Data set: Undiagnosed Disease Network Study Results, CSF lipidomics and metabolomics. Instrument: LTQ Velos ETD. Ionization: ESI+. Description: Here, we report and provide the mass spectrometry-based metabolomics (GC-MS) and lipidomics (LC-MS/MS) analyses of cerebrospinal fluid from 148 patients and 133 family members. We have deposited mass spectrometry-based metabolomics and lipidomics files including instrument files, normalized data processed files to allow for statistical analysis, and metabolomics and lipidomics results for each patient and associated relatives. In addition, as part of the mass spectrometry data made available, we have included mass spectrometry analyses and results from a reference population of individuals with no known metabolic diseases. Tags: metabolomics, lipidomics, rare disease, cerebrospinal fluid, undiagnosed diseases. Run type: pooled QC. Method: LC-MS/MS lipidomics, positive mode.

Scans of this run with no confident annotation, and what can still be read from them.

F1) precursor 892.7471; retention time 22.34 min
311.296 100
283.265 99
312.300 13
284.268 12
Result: [M+NH4]+ of C50H98O11; probably CCCCCCCCCCCCCCCCCC(=O)OCCOCCOCCOCCOCCOCCOCCOCCOC(=O)CCCCCCCCCCCCCCC or a near isomer. Class: Glycerolipids.
Peaks:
- 283.265 C18H35O2+
- 311.296 C20H39O2+
Candidates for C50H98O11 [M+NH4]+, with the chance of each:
- CCCCCCCCCCCCCCCCCC(=O)OCCOCCOCCOCCOCCOCCOCCOCCOC(=O)CCCCCCCCCCCCCCC (0.75)
- other (0.25)

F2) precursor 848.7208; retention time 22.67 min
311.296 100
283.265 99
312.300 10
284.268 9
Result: [M+NH4]+ of C48H94O10; probably CCCCCCCCCCCCCCCCCC(=O)OCCOCCOCCOCCOCCOCCOCCOC(=O)CCCCCCCCCCCCCCC or a near isomer. Class: Glycerolipids.
Peaks:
- 283.265 C18H35O2+
- 311.296 C20H39O2+
Candidates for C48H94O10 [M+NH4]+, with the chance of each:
- CCCCCCCCCCCCCCCCCC(=O)OCCOCCOCCOCCOCCOCCOCCOC(=O)CCCCCCCCCCCCCCC (0.75)
- other (0.25)

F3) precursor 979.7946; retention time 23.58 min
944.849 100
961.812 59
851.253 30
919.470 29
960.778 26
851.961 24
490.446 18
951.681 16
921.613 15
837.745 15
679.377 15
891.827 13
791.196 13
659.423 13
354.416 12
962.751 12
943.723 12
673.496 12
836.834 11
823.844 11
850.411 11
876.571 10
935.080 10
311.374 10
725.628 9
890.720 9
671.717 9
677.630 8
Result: Ion formula probably C60H108NaO8+. A better scan would help confirm this.

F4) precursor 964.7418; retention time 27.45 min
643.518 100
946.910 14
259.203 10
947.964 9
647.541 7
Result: Ion formula probably C63H98NO6+.
Peaks:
- 643.518 C40H69NO5+•
- 647.541 C44H71O3+

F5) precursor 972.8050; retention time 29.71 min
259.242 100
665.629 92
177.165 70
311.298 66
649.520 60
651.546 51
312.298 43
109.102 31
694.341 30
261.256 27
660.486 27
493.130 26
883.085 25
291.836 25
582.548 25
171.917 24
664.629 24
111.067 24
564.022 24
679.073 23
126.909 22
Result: Composition C63H106NO6+; not identified further.
